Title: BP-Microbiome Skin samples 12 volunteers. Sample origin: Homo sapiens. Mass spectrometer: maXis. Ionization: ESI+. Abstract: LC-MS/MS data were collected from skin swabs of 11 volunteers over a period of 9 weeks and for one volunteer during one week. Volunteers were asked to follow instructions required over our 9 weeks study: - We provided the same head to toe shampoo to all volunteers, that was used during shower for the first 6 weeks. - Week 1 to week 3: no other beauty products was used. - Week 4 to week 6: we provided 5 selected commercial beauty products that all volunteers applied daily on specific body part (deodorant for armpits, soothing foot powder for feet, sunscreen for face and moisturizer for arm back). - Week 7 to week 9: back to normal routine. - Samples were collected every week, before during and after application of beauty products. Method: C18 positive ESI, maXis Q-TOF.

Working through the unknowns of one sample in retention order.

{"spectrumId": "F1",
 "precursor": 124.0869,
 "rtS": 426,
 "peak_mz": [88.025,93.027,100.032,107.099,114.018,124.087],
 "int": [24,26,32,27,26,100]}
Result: Ion formula probably C6H10N3+. A better scan would help confirm this.

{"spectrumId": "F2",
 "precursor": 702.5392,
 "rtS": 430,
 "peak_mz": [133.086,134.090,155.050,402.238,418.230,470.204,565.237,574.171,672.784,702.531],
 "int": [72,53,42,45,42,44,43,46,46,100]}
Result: Ion formula probably C35H76NO12+. A better scan would help confirm this. Some main peaks are unassigned, so the spectrum may be mixed.

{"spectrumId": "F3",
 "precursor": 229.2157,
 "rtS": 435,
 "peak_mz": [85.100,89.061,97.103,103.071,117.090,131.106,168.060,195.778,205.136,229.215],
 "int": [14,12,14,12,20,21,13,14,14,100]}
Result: Ion formula probably C14H29O2+.

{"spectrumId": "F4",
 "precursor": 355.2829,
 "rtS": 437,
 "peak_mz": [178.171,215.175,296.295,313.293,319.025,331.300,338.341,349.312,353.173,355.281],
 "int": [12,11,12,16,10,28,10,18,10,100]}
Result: Ion formula probably C21H39O4+. A better scan would help confirm this.

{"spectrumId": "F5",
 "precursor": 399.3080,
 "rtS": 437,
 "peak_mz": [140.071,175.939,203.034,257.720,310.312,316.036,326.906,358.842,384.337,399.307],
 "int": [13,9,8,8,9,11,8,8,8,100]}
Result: Ion formula probably C21H44NaO5+. This ion alone may not settle the call.

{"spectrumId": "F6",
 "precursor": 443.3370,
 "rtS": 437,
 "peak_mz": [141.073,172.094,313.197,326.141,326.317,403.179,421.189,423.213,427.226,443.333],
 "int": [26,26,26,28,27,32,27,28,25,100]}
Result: Ion formula probably C23H48NaO6+. This ion alone may not settle the call. Some main peaks are unassigned, so the spectrum may be mixed.

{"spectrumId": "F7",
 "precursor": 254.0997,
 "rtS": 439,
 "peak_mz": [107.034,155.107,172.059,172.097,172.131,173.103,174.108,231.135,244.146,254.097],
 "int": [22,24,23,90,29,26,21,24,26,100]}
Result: Ion formula probably C10H17NNaO5+.

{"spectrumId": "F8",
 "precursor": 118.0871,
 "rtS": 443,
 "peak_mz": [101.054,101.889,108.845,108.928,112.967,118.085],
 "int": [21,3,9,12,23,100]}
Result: Ion formula probably C5H12NO2+. A better scan would help confirm this.

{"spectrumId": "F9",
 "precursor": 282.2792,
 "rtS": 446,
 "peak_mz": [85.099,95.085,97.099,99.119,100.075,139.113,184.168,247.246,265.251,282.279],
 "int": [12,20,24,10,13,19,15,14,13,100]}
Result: The ion is C18H36NO+.

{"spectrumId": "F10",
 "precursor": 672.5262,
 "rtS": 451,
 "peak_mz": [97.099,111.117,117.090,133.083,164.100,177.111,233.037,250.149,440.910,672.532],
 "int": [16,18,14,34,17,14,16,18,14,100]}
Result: Small ions: 111.117 C8H15+.

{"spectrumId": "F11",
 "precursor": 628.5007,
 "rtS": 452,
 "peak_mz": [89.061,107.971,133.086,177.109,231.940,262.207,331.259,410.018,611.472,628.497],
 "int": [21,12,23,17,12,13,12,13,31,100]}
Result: Ion formula probably C32H70NO10+. A better scan would help confirm this.

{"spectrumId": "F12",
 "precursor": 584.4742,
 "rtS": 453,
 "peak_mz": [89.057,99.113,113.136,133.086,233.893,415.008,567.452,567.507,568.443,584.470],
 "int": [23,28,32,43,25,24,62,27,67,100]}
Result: Ion formula probably C30H66NO9+. A better scan would help confirm this.

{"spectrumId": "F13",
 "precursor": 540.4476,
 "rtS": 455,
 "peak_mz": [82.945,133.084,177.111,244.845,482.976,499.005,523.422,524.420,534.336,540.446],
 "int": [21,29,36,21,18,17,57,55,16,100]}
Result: Ion formula probably C28H62NO8+. A better scan would help confirm this.

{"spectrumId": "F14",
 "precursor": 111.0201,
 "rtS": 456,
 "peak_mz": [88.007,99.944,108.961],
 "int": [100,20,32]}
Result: Ion formula probably C2H8O3P+. A better scan would help confirm this.

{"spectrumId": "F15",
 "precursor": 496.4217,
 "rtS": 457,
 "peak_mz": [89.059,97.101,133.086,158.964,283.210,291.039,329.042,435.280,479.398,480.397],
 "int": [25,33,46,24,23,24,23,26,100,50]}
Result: Ion formula probably C26H58NO7+. Some main peaks are unassigned, so the spectrum may be mixed.

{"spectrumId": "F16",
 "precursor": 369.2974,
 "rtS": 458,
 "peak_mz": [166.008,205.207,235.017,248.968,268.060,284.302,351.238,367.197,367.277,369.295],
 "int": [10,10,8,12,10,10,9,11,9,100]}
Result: The ion is C20H42NaO4+. This ion alone may not settle the call.

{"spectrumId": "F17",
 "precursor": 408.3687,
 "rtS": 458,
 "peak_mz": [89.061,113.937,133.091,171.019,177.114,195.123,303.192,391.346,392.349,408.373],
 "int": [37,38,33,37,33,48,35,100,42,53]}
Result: Small ions: 89.061 C4H9O2+. Commonly read as 89.061 (polyethylene glycol unit), though other structures fit.

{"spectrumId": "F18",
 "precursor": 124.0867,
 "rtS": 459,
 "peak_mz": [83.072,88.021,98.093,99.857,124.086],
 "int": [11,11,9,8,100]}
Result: Ion formula probably C6H10N3+. A better scan would help confirm this.

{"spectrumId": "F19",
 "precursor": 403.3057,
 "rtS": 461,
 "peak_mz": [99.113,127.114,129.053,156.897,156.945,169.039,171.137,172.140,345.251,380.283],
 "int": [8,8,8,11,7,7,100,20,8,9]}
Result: Tentatively Triethylene glycol bis(2-ethylhexanoate), CCCCC(CC)C(=O)OCCOCCOCCOC(=O)C(CC)CCCC or a related isomer (C22H42O6, [M+H]+).
Assigned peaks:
  171.137 = C10H19O2+
Structure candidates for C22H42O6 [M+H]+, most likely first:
  Triethylene glycol bis(2-ethylhexanoate), CCCCC(CC)C(=O)OCCOCCOCCOC(=O)C(CC)CCCC (0.13)
  not listed (0.87)

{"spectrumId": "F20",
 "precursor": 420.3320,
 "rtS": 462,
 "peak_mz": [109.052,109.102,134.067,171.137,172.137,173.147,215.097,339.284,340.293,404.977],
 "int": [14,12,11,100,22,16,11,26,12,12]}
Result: Tentatively Triethylene glycol bis(2-ethylhexanoate), CCCCC(CC)C(=O)OCCOCCOCCOC(=O)C(CC)CCCC (C22H42O6, [M+NH4]+). A better scan would help confirm this.
Assigned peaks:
  109.102 = C8H13+
  171.137 = C10H19O2+
Structure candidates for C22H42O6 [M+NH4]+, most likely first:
  Triethylene glycol bis(2-ethylhexanoate), CCCCC(CC)C(=O)OCCOCCOCCOC(=O)C(CC)CCCC (0.53)
  2-[2-(2-octanoyloxyethoxy)ethoxy]ethyl octanoate, CCCCCCCC(=O)OCCOCCOCCOC(=O)CCCCCCC (0.10)
  not listed (0.37)

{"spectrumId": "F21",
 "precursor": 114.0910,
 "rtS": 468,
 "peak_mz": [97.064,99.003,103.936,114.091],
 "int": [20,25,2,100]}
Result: The ion is C6H12NO+.

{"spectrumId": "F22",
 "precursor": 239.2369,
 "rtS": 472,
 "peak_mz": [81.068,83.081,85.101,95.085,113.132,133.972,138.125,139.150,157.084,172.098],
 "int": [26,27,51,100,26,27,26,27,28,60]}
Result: Ion formula probably C16H31O+. Some main peaks are unassigned, so the spectrum may be mixed.

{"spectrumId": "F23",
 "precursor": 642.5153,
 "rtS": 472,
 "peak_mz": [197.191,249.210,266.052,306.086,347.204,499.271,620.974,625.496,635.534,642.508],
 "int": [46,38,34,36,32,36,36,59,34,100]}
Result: Ion formula probably C33H72NO10+. A better scan would help confirm this.

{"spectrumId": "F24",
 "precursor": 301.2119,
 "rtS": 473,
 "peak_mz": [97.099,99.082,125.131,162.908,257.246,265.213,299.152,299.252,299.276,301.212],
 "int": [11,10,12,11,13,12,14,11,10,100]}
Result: Small ions: 125.131 C9H17+, 99.082 C6H11O+.

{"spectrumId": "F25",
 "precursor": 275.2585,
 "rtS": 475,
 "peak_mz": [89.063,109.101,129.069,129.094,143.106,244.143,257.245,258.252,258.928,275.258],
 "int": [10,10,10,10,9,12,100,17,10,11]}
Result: Likely formula C16H34O3 ([M+H]+, ion C16H35O3+). A better scan would help confirm this.
Assigned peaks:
  109.101 = C8H13+
  143.106 = C8H15O2+
  257.245 = C16H33O2+
  275.258 = precursor

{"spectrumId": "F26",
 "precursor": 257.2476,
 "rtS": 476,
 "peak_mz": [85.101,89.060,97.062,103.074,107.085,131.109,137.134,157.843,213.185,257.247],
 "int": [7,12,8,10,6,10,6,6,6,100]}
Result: The ion is C16H33O2+.

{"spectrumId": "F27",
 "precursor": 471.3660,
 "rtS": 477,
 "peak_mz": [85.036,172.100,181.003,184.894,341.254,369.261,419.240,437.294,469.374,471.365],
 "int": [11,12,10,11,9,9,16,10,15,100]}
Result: Ion formula probably C25H52NaO6+. This ion alone may not settle the call.

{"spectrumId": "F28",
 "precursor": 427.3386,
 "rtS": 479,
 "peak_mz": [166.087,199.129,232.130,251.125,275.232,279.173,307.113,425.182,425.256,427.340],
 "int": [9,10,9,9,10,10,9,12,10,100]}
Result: Ion formula probably C23H48NaO5+. This ion alone may not settle the call.

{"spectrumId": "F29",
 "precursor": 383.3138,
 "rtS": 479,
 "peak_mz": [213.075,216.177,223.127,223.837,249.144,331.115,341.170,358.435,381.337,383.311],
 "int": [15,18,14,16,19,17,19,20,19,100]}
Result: Ion formula probably C21H44NaO4+. This ion alone may not settle the call. Some main peaks are unassigned, so the spectrum may be mixed.

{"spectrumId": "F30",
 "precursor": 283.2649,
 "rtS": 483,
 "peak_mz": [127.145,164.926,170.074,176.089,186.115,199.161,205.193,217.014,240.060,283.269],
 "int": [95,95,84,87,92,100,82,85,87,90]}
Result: The ion is C18H35O2+. A better scan would help confirm this. Some main peaks are unassigned, so the spectrum may be mixed.

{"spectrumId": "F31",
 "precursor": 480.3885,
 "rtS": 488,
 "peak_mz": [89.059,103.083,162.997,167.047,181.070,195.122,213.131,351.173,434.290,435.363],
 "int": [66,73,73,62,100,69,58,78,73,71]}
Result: Small ions: 89.059 C4H9O2+. Commonly read as 89.059 (polyethylene glycol unit), though other structures fit.

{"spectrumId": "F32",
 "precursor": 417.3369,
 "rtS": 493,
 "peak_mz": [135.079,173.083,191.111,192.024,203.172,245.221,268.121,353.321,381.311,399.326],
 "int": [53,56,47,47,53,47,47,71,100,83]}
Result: The ion is C27H45O3+. Some main peaks are unassigned, so the spectrum may be mixed.

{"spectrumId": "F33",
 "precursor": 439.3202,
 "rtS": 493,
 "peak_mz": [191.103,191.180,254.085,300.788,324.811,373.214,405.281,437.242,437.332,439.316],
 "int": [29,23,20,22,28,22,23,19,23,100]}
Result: The ion is C27H44NaO3+. This ion alone may not settle the call. Some main peaks are unassigned, so the spectrum may be mixed.

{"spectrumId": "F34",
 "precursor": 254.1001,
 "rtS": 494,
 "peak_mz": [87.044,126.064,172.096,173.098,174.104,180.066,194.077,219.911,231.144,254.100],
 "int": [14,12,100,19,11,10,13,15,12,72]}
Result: Tentatively 2-[acetyl(2-acetyloxyethyl)amino]ethyl acetate, CC(=O)OCCN(CCOC(C)=O)C(C)=O (C10H17NO5, [M+Na]+). Class: Carboxylic acids and derivatives. A better scan would help confirm this.
Assigned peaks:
  87.044 = C4H7O2+
  180.066 = C9H10NO3+
  194.077 = C8H13NNaO3+
  254.100 = precursor
Structure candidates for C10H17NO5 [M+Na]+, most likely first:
  2-[acetyl(2-acetyloxyethyl)amino]ethyl acetate, CC(=O)OCCN(CCOC(C)=O)C(C)=O (0.53)
  not listed (0.47)
